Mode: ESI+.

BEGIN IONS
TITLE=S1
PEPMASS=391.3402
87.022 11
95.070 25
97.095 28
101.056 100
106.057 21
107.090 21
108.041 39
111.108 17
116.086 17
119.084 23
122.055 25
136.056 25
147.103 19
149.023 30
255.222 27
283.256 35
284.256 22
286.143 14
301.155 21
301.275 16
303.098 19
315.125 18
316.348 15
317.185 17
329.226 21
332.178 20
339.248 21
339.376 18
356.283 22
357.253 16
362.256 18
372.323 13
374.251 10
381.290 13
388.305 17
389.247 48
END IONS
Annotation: Tentative composition C22H47O5+. This ion alone may not settle the call. Some main peaks are unassigned, so the spectrum may be mixed. Elutes at 31.4 min.

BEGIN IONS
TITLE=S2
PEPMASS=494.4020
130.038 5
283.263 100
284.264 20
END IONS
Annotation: Composition C26H56NO7+; not identified further. This scan alone may not settle the call. Some main peaks are unassigned, so the spectrum may be mixed. Elutes at 31.4 min.

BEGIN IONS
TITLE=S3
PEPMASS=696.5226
309.279 100 C20H37O2+
310.281 26
441.353 3
679.499 22 C36H71O11+ loss of NH3
680.506 9
696.524 41 C36H74NO11+ (precursor)
END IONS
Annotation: Tentatively CCCCCCCCC=CCCCCCCCC(=O)OCCOCCOCCOCCOCCOCCOCCOCCOCCO or a related isomer (C36H70O11, [M+NH4]+). Class: Fatty Acyls. Estimated probability 0.57. Elutes at 31.4 min.
Structure candidates for C36H70O11 [M+NH4]+, most likely first: CCCCCCCCC=CCCCCCCCC(=O)OCCOCCOCCOCCOCCOCCOCCOCCOCCO (0.57); not listed (0.43)

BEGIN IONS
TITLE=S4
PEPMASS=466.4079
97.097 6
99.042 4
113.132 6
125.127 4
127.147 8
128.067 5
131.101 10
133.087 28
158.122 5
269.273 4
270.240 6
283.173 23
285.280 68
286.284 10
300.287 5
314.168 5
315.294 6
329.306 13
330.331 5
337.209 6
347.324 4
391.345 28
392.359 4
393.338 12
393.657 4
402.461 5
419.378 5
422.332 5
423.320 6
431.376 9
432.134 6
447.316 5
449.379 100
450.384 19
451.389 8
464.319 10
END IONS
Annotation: Precursor loses NH3 to 449.379. Small ions: 127.147 C9H19+, 113.132 C8H17+. Elutes at 31.6 min.

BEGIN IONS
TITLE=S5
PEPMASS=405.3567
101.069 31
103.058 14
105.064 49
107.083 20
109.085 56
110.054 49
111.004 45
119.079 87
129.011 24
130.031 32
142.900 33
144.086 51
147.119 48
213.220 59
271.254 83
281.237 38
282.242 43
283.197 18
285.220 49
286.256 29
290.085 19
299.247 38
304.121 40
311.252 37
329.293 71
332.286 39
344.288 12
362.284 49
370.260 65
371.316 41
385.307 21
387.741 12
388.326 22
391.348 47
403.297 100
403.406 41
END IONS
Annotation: Precursor loses NH3 to 388.326. Small ions: 119.079 C4H11N2O2+, 101.069 C4H9N2O+. Elutes at 31.6 min.

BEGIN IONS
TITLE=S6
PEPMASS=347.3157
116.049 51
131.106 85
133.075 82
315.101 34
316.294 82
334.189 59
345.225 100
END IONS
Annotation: Composition C20H43O4+; not identified further. This ion alone may not settle the call. Elutes at 31.7 min.

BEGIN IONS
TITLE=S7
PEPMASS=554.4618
111.119 2
117.090 7 C6H13O2+
131.104 2
133.084 2
169.194 1
257.248 3 C16H33O2+
279.181 3 C13H27O6+
301.273 33 C18H37O3+
302.275 6
389.324 3
407.337 4 C22H47O6+
447.368 5
448.369 1
537.439 1 C29H61O8+ loss of NH3
554.463 100 C29H64NO8+ (precursor)
END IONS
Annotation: Likely formula C29H60O8 ([M+NH4]+, ion C29H64NO8+). Estimated probability 0.74. Elutes at 31.7 min.

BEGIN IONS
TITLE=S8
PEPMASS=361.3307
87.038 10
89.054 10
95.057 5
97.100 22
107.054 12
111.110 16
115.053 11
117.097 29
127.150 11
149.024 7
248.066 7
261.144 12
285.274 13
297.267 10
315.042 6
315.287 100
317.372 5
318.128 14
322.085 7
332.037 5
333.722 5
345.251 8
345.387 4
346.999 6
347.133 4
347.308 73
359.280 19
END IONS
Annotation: Precursor loses C2H6O to 315.287. Small ions: 97.100 C7H13+. Elutes at 31.8 min.

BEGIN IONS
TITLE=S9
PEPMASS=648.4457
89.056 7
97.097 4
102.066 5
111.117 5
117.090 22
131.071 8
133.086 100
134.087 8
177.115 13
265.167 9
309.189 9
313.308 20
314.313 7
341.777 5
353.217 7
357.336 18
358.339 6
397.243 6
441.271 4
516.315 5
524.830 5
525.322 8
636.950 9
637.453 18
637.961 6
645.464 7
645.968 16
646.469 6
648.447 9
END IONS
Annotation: Candidate ion formulas, none certain: C37H62NO8+, score 0.10. Elutes at 31.8 min.

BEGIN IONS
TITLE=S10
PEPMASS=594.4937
95.084 8 C7H11+
102.122 3
107.082 7
109.103 8
133.085 6
145.123 100 C8H17O2+
146.124 5
265.173 3
266.201 4
283.177 5
284.213 11
289.232 23
293.288 4
309.200 3
311.267 6
327.198 30 C14H31O8+
328.214 9
329.194 4
337.312 15
339.136 4
353.205 8
361.292 7 C20H41O5+
381.330 9
425.358 4
426.515 3
468.252 4
487.386 5
531.393 5
532.418 4 C29H58NO7+ loss of C3H10O
562.019 3
575.451 54
576.459 36
577.464 19 C32H65O8+ loss of NH3
592.468 10
592.675 4
594.489 9 C32H68NO8+ (precursor)
END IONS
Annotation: Tentative composition C32H68NO8+. This scan alone may not settle the call. Estimated probability 0.80. Elutes at 31.8 min.

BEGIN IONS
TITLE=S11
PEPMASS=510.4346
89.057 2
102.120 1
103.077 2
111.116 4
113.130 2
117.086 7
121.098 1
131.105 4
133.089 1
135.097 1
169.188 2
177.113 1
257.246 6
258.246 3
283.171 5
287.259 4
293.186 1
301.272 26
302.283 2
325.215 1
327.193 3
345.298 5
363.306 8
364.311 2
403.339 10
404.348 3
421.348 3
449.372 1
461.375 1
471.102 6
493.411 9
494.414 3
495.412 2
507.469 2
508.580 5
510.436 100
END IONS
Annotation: Likely formula C27H56O7 ([M+NH4]+, ion C27H60NO7+). Elutes at 31.9 min.

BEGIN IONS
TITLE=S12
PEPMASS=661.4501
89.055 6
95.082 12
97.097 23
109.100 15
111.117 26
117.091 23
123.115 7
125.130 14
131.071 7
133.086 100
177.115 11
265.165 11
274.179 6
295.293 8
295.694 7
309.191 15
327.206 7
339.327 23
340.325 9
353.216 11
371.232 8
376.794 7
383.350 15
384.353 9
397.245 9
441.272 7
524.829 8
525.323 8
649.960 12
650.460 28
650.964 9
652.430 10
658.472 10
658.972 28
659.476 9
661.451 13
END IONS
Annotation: Candidate ion formulas, none certain: C35H65O11+, score 0.12. Small ions: 125.130 C9H17+, 111.117 C8H15+. Elutes at 32.0 min.

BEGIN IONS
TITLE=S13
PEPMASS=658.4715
89.055 12
95.084 25 C7H11+
97.097 31
109.102 24 C8H13+
111.117 31 C8H15+
117.091 31 C6H13O2+
123.114 9
125.133 12 C9H17+
133.086 100 C6H13O3+
265.162 29 C12H25O6+
295.299 19 C20H39O+
295.692 13
309.188 38 C14H29O7+
339.326 54 C22H43O2+
340.330 13
353.216 26 C16H33O8+
354.789 11
376.794 10
383.353 39
397.241 24 C18H37O9+
441.264 10 C20H41O10+
516.314 16
524.823 28
533.441 10 C30H61O7+
649.960 53
650.456 39
650.960 18
652.421 19
658.475 45 C32H68NO12+ (precursor)
END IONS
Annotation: Tentative composition C32H68NO12+. Estimated probability 0.58. Elutes at 32.1 min.
Structure candidates for C32H64O12 [M+NH4]+, most likely first: CCCCCCCCCCCC(=O)OCCOCCOCCOCCOCCOCCOCCOCCOCCOCCO (0.18); not listed (0.82)

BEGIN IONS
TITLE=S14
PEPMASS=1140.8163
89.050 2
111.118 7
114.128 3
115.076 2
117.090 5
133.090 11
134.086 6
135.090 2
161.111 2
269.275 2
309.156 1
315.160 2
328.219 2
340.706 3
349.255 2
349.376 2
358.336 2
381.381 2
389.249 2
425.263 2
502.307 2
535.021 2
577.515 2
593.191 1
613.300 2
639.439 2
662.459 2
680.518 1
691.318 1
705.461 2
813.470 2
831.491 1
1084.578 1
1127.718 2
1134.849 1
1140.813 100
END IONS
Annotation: Tentative composition C56H118NO21+. This scan alone may not settle the call. Elutes at 32.1 min.

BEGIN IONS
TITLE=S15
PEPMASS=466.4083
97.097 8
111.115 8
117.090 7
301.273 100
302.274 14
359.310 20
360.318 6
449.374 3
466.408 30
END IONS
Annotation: Likely formula C25H52O6 ([M+NH4]+, ion C25H56NO6+). Some main peaks are unassigned, so the spectrum may be mixed. Elutes at 32.2 min.

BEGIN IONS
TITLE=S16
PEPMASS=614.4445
95.082 24
97.096 19
109.104 15
111.117 28 C8H15+
117.090 18 C6H13O2+
133.085 100 C6H13O3+
177.113 12 C8H17O4+
265.163 18 C12H25O6+
283.171 10
309.189 27 C14H29O7+
327.197 14
339.327 35
353.214 26 C16H33O8+
371.229 12 C16H35O9+
383.351 25
397.242 21 C18H37O9+
415.255 12 C18H39O10+
441.269 12 C20H41O10+
472.284 15
480.799 14
533.438 10
547.337 9
591.358 12
605.936 12
606.427 10
608.390 11
614.452 8
END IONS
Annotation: Tentative composition C30H64NO11+. Estimated probability 0.59. Elutes at 32.2 min.

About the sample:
Organism or sample type: Bacteria (unidentified marine isolate)
MS platform: micrOTOF-Q II
This injection: method: C18 reverse phase, ESI positive, micrOTOF-Q II; extract: ethyl acetate; medium: A1 liquid medium; insecticidal activity class: C; material: bacterial culture extract
Dataset: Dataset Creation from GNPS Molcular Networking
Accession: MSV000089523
